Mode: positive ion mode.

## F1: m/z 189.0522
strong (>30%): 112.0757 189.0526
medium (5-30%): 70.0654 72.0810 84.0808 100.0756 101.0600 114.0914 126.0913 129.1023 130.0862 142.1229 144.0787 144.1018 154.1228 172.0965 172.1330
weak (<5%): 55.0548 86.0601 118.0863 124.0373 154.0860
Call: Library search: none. Formula: undetermined. Fragments with one fitting formula: 112.0757 C6H10NO+, 101.0600 C5H9O2+, 84.0808 C5H10N+, 72.0810 C4H10N+, 70.0654 C4H8N+. Commonly read as 84.0808 (lysine or pipecolate immonium), 70.0654 (proline immonium), though other structures fit. RT 0.3 min.

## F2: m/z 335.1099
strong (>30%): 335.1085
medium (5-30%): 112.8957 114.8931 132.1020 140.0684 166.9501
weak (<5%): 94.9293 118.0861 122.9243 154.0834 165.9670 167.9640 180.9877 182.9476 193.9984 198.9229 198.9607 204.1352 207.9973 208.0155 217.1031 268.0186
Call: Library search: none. Formula: undetermined. Fragments with one fitting formula: 132.1020 C6H14NO2+, 118.0861 C5H12NO2+. RT 0.3 min.

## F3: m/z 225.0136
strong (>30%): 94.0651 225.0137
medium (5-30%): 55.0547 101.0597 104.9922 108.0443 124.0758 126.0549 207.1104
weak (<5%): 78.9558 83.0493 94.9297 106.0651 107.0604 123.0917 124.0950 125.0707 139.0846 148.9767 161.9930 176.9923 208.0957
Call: Tentative composition C4H11NaO7P+. A better scan would help confirm this. RT 0.3 min.

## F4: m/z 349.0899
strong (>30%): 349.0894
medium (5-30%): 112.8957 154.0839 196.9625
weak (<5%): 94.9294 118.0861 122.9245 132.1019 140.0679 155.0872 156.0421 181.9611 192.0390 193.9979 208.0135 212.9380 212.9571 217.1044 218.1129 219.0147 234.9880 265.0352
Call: Tentative composition C15H18NaO8+. A better scan would help confirm this. RT 0.3 min.

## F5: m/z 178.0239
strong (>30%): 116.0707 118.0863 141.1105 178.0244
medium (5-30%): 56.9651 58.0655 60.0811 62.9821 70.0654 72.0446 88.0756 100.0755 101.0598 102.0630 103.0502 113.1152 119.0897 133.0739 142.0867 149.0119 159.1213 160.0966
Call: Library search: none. Formula: undetermined. Fragments with one fitting formula: 103.0502 C3H7N2O2+. RT 0.3 min.

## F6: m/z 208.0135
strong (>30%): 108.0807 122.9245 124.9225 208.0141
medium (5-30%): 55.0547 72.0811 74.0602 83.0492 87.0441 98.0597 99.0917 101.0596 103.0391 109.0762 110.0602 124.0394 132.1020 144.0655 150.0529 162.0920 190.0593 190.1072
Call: Likely inorganic or metal-containing ion. A better scan would help confirm this. (p = 0.78). RT 0.3 min.

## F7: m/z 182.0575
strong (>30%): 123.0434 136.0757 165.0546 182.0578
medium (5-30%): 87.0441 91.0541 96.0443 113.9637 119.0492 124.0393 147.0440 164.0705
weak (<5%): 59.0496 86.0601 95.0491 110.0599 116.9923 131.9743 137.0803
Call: Tentative composition C10H9NNaO+. Another ion of the same compound would help confirm this. RT 0.3 min.

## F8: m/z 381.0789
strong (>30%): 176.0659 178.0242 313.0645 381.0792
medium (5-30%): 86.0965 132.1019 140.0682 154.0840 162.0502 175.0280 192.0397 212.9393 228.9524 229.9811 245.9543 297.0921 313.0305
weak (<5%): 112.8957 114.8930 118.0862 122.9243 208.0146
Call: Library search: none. Formula: undetermined. Fragments with one fitting formula: 132.1019 C6H14NO2+, 118.0862 C5H12NO2+, 86.0965 C5H12N+. Commonly read as 86.0965 (leucine or isoleucine immonium), though other structures fit. RT 0.3 min.

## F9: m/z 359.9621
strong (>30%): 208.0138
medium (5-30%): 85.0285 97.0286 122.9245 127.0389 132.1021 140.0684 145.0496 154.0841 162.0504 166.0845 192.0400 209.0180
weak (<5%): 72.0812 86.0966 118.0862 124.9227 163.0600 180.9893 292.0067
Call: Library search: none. Formula: undetermined. Fragments with one fitting formula: 132.1021 C6H14NO2+, 97.0286 C5H5O2+, 85.0285 C4H5O2+. RT 0.3 min.

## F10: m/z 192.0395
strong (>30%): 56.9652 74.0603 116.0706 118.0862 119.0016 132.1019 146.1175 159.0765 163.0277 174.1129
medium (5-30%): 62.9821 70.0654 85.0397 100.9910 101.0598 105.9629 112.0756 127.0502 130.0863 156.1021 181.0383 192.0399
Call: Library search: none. Formula: undetermined. Fragments with one fitting formula: 127.0502 C5H7N2O2+, 85.0397 C3H5N2O+. RT 0.3 min.

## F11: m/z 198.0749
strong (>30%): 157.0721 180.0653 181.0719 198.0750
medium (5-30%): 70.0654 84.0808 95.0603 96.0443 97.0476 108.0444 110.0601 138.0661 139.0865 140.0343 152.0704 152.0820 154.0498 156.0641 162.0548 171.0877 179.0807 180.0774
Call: Tentative composition C9H12NO4+. RT 0.3 min.

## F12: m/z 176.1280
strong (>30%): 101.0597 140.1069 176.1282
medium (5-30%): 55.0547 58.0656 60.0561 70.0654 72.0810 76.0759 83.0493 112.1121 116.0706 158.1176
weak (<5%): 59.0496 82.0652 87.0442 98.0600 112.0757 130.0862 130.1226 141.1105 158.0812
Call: [M+H]+ of C8H17NO3; best candidate, uncertain: 5-(2-hydroxypropylamino)pentanoic acid, CC(O)CNCCCCC(=O)O. (p = 0.62). RT 0.4 min.
Ranked candidates for C8H17NO3 [M+H]+: 5-(2-hydroxypropylamino)pentanoic acid, CC(O)CNCCCCC(=O)O 0.62; 5-(3-hydroxypropylamino)pentanoic acid, O=C(O)CCCCNCCCO 0.09; none of these 0.29
Fragment ions: 55.0547: C4H7+; 58.0656: C3H8N+; 59.0496: C3H7O+; 70.0654: C4H8N+; 72.0810: C4H10N+; 76.0759: C3H10NO+; 82.0652: C5H8N+ (loss of C3H10O3); 83.0493: C5H7O+ (loss of C3H11NO2); 87.0442: C4H7O2+ (loss of C4H11NO); 98.0600: C5H8NO+ (loss of C3H10O2); 101.0597: C5H9O2+ (loss of C3H9NO); 112.0757: C6H10NO+ (loss of C2H8O2); 112.1121: C7H14N+ (loss of CH2O2 + H2O); 116.0706: C5H10NO2+ (loss of C3H8O); 130.0862: C6H12NO2+ (loss of C2H6O); 130.1226: C7H16NO+ (loss of CH2O2); 140.1069: C8H14NO+ (loss of 2 H2O); 158.1176: C8H16NO2+ (loss of H2O); 176.1282: C8H18NO3+ precursor

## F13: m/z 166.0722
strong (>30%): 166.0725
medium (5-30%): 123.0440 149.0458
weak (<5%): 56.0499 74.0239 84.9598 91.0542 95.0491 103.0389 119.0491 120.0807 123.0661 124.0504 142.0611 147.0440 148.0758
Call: Tentative composition C6H8N5O+. RT 0.4 min.

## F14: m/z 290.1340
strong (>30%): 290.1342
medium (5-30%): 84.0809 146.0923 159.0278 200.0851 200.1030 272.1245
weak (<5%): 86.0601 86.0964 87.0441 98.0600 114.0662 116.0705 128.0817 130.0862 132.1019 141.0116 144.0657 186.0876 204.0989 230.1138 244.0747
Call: The ion is C11H20N3O6+. A better scan would help confirm this. (p = 0.90). RT 0.4 min.
Fragment ions: 84.0809: C5H10N+; 86.0601: C4H8NO+; 86.0964: C5H12N+; 87.0441: C4H7O2+; 98.0600: C5H8NO+; 114.0662: C4H8N3O+; 116.0705: C5H10NO2+; 128.0817: C5H10N3O+; 130.0862: C6H12NO2+; 132.1019: C6H14NO2+; 144.0657: C6H10NO3+; 146.0923: C5H12N3O2+; 159.0278: C4H5N3O4+•; 186.0876: C7H12N3O3+; 200.1030: C8H14N3O3+ (loss of C3H6O3); 230.1138: C9H16N3O4+ (loss of C2H4O2); 272.1245: C11H18N3O5+ (loss of H2O); 290.1342: C11H20N3O6+ precursor

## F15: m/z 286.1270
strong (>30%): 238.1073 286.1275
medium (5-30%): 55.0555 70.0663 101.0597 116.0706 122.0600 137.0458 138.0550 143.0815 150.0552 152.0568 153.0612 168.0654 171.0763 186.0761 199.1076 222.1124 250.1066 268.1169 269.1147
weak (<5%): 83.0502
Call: The ion is C11H21NNaO6+. Another ion of the same compound would help confirm this. RT 0.4 min.

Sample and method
Organism or sample type: Homo sapiens
MS platform: Q Exactive
Study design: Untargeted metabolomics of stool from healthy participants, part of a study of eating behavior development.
Method: C18 RP-UHPLC, Q Exactive, positive mode
Extract: ethanol-water (9:1)
Clinical group: healthy
Material: stool
Study: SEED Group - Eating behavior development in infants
